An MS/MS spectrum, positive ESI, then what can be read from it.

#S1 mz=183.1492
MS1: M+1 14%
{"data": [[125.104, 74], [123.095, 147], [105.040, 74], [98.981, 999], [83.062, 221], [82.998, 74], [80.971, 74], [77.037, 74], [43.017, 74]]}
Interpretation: Fragments with one fitting formula: 83.062 C4H7N2+, 43.017 C2H3O+. Elutes at 2.7 min.

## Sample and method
Source: Homo sapiens
Acquired on: ABI Sciex 6600 TripleTOF
This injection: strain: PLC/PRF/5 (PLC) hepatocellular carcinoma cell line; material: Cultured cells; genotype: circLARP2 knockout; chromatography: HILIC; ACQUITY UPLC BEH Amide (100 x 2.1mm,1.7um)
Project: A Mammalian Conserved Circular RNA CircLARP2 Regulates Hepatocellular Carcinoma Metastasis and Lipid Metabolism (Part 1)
